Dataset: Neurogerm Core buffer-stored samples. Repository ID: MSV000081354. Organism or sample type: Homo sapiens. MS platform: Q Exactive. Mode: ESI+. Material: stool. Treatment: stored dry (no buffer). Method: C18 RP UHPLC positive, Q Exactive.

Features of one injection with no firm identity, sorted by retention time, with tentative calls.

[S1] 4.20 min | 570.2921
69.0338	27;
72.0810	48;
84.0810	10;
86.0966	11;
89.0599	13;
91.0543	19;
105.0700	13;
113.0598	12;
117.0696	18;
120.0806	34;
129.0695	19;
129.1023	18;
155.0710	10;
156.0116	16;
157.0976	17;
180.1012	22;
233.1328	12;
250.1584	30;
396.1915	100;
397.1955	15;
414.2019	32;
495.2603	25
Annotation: Mass differences fit C2H5NO2 to 495.2603. Fragments with one fitting formula: 120.0806 C8H10N+, 72.0810 C4H10N+, 69.0338 C4H5O+. Tentative formulas, best first: C29H40N5O7+ (score 0.10, explains 96%). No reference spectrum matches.

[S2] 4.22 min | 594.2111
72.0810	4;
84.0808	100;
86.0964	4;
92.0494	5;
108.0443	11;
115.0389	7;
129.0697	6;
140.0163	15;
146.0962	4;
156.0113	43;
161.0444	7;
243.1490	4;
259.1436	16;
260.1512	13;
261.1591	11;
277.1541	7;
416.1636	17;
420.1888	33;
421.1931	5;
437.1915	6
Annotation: Fragments with one fitting formula: 115.0389 C5H7O3+, 108.0443 C6H6NO+, 84.0808 C5H10N+. Tentative formulas, best first: C27H36N3O10S+ (score 0.31, explains 100%). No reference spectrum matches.

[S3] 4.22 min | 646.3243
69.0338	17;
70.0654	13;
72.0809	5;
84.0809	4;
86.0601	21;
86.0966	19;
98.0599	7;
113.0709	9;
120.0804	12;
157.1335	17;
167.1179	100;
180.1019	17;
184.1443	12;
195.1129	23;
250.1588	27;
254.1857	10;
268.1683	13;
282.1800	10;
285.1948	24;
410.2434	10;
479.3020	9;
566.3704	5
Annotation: Fragments with one fitting formula: 167.1179 C9H15N2O+, 86.0966 C5H12N+, 86.0601 C4H8NO+. Formula: undetermined. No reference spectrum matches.

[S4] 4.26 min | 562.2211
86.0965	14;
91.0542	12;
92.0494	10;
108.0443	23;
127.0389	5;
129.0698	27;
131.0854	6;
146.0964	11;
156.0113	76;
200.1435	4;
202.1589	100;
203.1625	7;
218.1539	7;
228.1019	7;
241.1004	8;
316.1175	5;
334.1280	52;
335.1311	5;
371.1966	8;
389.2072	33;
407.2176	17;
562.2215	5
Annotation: Fragment formulas: 407.2176 C21H31N2O6+, 389.2072 C21H29N2O5+, 202.1589 C14H20N+, 156.0113 C6H6NO2S+, 129.0698 C10H9+, 108.0443 C6H6NO+. Best ion formula, uncertain: C27H36N3O8S+.

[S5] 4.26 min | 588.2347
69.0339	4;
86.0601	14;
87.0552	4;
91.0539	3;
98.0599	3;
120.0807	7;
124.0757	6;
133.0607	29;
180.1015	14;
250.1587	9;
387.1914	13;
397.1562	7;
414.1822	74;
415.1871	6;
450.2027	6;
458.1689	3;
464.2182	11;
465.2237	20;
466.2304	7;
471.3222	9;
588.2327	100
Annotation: Peaks explained: 466.2304 C24H33N3NaO5+, 180.1015 C10H14NO2+, 133.0607 C4H9N2O3+, 124.0757 C7H10NO+, 120.0807 C8H10N+, 86.0601 C4H8NO+. Best ion formula, uncertain: C27H39N3NaO8S+.

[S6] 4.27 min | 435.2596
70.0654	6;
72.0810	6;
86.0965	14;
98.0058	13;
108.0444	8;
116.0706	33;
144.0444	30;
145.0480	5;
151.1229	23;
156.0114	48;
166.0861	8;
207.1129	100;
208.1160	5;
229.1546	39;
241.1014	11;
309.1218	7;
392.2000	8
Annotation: Fragments with one fitting formula: 151.1229 C9H15N2+, 116.0706 C5H10NO2+, 86.0965 C5H12N+. Formula: undetermined. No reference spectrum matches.

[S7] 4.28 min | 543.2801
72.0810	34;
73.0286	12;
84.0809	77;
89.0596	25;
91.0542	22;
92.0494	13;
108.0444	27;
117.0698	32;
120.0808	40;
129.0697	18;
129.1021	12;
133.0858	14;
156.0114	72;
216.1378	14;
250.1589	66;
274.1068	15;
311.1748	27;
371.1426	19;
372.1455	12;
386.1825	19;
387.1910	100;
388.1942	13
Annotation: Fragments with one fitting formula: 120.0808 C8H10N+, 84.0809 C5H10N+, 72.0810 C4H10N+. Formula: undetermined. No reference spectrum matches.

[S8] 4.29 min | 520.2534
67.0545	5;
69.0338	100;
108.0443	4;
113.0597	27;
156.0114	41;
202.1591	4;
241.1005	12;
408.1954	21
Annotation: Fragments with one fitting formula: 113.0597 C6H9O2+, 69.0338 C4H5O+. Formula: undetermined. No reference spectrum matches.

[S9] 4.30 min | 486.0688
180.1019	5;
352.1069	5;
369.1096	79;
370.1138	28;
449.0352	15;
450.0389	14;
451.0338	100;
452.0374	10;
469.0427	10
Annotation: Mass differences fit NH3 to 469.0427, H2O + NH3 to 451.0338. Formula: undetermined. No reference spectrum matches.

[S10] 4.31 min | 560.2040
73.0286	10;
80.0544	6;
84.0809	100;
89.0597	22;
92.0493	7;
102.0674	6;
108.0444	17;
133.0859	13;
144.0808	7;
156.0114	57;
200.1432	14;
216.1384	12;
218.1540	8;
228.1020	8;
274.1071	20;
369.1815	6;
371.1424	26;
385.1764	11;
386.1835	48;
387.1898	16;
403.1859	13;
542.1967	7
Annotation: Fragments with one fitting formula: 108.0444 C6H6NO+, 89.0597 C4H9O2+, 84.0809 C5H10N+. Formula: undetermined. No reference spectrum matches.

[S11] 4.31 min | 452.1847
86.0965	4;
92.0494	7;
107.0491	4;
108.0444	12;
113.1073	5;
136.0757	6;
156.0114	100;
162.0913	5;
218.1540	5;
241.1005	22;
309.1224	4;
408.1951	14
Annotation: Mass differences fit CO2 to 408.1951. Peaks explained: 408.1951 C20H30N3O4S+, 156.0114 C6H6NO2S+. C21H30N3O6S+; most likely C21H29N3O6S as [M+H]+. No structure assigned. Class: Benzene and substituted derivatives.
Ranked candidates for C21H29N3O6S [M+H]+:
CC(C)CN(CC(O)C(Cc1ccc(O)cc1)NC(=O)O)S(=O)(=O)c1ccc(N)cc1 (in silico): 0.14
other: 0.86

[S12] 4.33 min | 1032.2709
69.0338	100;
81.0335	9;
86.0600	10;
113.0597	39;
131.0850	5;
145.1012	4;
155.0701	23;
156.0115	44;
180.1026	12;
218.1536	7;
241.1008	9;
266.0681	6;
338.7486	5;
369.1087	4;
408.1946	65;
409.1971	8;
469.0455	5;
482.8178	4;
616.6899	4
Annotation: Fragments with one fitting formula: 113.0597 C6H9O2+, 86.0600 C4H8NO+, 69.0338 C4H5O+. Formula: undetermined. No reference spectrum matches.

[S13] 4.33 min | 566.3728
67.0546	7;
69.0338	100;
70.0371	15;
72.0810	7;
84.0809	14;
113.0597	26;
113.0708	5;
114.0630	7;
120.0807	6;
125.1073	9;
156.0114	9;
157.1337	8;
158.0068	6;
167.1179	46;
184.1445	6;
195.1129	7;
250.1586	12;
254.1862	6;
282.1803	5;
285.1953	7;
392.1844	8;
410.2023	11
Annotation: Fragments with one fitting formula: 167.1179 C9H15N2O+, 113.0597 C6H9O2+, 69.0338 C4H5O+. Formula: undetermined. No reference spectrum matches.

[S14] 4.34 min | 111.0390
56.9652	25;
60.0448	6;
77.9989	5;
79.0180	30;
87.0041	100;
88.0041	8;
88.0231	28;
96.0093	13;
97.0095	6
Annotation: Fragments with one fitting formula: 60.0448 C2H6NO+. Formula: undetermined. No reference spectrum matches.

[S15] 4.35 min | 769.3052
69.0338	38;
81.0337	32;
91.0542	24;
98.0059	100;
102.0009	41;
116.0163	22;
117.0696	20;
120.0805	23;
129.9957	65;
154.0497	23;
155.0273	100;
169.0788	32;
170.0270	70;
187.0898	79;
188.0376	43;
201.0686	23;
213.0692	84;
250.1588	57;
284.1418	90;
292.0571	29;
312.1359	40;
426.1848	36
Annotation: Fragment formulas: 284.1418 C13H22N3O2S+, 155.0273 C6H7N2OS+, 98.0059 C4H4NS+. Best ion formula, uncertain: C37H49N6O8S2+. Class: Carboxylic acids and derivatives.

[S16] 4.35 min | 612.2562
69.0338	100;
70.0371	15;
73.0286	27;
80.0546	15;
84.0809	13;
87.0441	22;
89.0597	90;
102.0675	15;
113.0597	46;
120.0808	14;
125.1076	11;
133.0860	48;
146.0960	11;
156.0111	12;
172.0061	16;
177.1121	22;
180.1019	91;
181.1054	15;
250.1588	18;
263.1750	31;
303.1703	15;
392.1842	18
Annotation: Fragments with one fitting formula: 133.0860 C6H13O3+, 89.0597 C4H9O2+, 69.0338 C4H5O+. Formula: undetermined. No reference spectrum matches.

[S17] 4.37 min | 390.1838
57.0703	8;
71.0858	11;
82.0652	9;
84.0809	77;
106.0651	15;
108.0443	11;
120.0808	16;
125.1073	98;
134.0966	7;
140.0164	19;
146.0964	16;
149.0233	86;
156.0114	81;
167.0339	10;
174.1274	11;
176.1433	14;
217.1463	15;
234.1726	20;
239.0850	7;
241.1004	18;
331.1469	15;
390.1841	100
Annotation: Best ion formula, uncertain: C20H28N3O3S+. Another ion of the same compound would help confirm this.

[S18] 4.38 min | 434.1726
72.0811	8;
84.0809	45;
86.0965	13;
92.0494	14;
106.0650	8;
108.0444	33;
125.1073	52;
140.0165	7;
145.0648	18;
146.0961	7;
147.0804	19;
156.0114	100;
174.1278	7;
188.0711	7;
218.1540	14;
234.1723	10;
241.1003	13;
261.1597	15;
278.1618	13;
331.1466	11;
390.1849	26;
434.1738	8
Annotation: Best ion formula, uncertain: C21H28N3O5S+. Class: Benzene and substituted derivatives.

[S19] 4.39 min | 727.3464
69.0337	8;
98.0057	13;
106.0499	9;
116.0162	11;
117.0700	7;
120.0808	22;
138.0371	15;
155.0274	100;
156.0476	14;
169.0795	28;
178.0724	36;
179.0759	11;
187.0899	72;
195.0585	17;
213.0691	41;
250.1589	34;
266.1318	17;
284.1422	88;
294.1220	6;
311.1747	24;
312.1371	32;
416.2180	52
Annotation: Fragments with one fitting formula: 120.0808 C8H10N+, 106.0499 C3H8NO3+, 69.0337 C4H5O+. Formula: undetermined. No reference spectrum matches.

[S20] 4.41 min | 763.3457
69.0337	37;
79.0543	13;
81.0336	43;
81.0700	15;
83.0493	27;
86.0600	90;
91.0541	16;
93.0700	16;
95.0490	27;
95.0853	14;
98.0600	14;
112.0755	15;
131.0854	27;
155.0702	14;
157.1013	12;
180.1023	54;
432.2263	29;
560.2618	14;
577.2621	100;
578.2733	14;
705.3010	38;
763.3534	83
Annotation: Fragments with one fitting formula: 86.0600 C4H8NO+, 81.0336 C5H5O+, 69.0337 C4H5O+. Formula: undetermined. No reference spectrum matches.

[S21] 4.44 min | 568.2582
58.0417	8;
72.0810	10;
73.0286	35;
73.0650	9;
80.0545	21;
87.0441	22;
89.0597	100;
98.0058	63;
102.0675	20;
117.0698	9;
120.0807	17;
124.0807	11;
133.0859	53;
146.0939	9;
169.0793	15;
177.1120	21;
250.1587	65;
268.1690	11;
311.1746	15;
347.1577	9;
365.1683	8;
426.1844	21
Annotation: Fragments with one fitting formula: 133.0859 C6H13O3+, 89.0597 C4H9O2+, 73.0286 C3H5O2+. Formula: undetermined. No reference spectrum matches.

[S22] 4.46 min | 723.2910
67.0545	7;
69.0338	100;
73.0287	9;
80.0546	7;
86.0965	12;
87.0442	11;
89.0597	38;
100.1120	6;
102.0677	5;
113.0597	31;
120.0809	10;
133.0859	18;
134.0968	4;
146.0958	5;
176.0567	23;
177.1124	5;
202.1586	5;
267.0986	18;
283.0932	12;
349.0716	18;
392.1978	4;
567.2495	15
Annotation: Peaks explained: 349.0716 C20H13O6+, 267.0986 C12H15N2O5+, 113.0597 C6H9O2+, 69.0338 C4H5O+. Best ion formula, uncertain: C41H43N2O10+.
